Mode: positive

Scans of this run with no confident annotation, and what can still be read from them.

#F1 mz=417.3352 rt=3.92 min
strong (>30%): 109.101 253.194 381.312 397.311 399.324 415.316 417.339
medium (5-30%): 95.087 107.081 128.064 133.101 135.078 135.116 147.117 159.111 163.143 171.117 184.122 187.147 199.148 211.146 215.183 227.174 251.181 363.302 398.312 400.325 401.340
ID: Ion formula C27H45O3+; adduct and structure open. Some main peaks are unassigned, so the spectrum may be mixed.

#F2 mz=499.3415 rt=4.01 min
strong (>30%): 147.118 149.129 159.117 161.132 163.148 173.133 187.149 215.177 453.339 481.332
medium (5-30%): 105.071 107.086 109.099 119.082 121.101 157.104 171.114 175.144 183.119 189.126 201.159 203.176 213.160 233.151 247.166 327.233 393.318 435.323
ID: Ion formula C31H47O5+; adduct and structure open.

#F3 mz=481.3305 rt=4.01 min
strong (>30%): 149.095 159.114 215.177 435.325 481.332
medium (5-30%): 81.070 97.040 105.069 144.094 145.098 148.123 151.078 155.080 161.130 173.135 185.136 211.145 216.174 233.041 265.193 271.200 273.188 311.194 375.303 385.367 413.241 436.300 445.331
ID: Ion formula C31H45O4+; adduct and structure open. This ion alone may not settle the call. Some main peaks are unassigned, so the spectrum may be mixed.

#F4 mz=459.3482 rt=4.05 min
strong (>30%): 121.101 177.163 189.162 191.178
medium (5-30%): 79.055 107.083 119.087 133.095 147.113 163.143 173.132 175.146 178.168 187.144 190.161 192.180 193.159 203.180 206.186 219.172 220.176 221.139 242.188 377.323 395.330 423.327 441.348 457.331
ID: Tentative composition C29H47O4+.

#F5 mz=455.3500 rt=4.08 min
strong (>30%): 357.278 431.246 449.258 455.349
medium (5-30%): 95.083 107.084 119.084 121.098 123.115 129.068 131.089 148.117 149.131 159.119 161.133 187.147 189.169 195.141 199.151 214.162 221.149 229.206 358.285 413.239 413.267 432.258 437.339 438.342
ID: Tentative composition C30H47O3+. Some main peaks are unassigned, so the spectrum may be mixed.

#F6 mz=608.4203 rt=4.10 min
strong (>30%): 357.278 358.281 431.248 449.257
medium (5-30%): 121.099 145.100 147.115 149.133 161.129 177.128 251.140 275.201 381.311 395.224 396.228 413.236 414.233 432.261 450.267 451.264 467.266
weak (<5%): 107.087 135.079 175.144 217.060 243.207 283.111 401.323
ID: By mass alone: 149.133 C11H17+, 145.100 C11H13+. No confident formula. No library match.

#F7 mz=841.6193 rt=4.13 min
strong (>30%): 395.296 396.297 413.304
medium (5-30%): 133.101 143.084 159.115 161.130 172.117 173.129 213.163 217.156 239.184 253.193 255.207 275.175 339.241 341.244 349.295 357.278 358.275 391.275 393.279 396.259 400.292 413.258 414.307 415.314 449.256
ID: By mass alone: 143.084 C11H11+, 133.101 C10H13+. No confident formula. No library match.

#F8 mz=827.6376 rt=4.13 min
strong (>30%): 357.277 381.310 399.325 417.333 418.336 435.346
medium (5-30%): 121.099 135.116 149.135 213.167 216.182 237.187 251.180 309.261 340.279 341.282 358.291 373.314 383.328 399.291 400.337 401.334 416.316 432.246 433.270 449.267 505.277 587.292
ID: By mass alone: 135.116 C10H15+. No confident formula. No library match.

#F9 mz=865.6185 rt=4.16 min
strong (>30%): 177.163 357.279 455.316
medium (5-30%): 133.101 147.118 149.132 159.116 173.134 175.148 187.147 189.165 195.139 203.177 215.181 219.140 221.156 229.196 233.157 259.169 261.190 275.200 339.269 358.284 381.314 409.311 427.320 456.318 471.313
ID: By mass alone: 159.116 C12H15+, 149.132 C11H17+, 133.101 C10H13+. No confident formula. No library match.

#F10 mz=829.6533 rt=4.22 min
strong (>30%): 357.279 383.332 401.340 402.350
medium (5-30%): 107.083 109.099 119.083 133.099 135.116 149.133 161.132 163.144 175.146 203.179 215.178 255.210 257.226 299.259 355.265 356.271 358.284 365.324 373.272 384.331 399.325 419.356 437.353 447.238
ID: By mass alone: 161.132 C12H17+, 149.133 C11H17+, 135.116 C10H15+. No confident formula. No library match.

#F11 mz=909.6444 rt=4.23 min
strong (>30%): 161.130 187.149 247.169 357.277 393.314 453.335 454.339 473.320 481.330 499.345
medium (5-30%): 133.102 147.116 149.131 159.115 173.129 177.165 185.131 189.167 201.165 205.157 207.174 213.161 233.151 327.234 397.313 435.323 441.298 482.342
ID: By mass alone: 147.116 C11H15+. No confident formula. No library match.

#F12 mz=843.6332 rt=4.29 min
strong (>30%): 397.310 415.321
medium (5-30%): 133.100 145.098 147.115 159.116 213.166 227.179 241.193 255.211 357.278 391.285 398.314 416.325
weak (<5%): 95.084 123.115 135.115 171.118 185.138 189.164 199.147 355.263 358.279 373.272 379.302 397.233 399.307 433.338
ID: By mass alone: 159.116 C12H15+, 133.100 C10H13+. No confident formula. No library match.

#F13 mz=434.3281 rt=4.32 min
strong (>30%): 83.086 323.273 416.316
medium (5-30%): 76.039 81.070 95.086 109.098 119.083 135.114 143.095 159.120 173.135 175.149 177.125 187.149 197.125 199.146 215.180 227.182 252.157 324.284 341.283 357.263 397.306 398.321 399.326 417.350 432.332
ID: Likely Glycolithocholic acid, CC(CCC(=O)NCC(=O)O)C1CCC2C3CCC4CC(O)CCC4(C)C3CCC12C or a close isomer (C26H43NO4, [M+H]+). Class: Steroids and steroid derivatives.
Structure candidates for C26H43NO4 [M+H]+, most likely first: Glycolithocholic acid, CC(CCC(=O)NCC(=O)O)C1CCC2C3CCC4CC(O)CCC4(C)C3CCC12C 0.26; none of these 0.74
Peak formulas, by exact mass: 76.039 C2H6NO2+; 81.070 C6H9+; 83.086 C6H11+; 95.086 C7H11+; 199.146 C15H19+; 215.180 C16H23+; 323.273 C24H35+; 341.283 C24H37O+; 357.263 C23H35NO2+•; 416.316 C26H42NO3+

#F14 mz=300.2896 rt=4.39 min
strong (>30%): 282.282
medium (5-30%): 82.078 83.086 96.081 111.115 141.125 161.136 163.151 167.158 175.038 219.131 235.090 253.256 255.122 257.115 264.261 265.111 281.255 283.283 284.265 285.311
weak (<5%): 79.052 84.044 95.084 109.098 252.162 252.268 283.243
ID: Ion C18H38NO2+, likely [M+H]+ of C18H37NO2; structure open.

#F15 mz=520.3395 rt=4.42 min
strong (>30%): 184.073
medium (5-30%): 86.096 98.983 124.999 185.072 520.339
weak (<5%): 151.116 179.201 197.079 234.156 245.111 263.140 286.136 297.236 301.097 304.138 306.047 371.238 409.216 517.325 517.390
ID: Ion C26H51NO7P+, likely [M+H]+ of C26H50NO7P; structure open. Class: Glycerophospholipids.
Peak formulas, by exact mass: 86.096 C5H12N+; 98.983 H4O4P+; 124.999 C2H6O4P+; 184.073 C5H15NO4P+; 520.339 precursor

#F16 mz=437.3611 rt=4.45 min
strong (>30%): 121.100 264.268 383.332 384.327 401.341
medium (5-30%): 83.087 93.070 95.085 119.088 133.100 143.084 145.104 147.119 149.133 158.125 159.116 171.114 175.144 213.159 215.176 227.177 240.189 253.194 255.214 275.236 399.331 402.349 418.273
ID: Ion formula C27H49O4+; adduct and structure open.

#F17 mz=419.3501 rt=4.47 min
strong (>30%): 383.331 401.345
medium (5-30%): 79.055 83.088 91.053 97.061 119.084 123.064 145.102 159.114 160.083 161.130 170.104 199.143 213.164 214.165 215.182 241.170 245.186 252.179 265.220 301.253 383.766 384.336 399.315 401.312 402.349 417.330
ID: Ion C27H47O3+, likely [M+H]+ of C27H46O3; structure open.

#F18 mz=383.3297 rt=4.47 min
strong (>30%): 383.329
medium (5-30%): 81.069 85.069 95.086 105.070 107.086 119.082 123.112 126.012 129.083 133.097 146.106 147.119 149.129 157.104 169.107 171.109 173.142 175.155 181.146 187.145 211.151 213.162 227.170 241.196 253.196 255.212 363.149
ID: Tentative composition C27H43O+. May be an in-source fragment.

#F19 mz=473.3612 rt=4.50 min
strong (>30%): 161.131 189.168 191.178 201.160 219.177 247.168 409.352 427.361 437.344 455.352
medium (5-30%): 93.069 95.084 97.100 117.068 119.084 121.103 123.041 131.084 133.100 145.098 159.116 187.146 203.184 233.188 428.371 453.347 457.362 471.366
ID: Ion formula C30H49O4+; adduct and structure open. Some main peaks are unassigned, so the spectrum may be mixed.
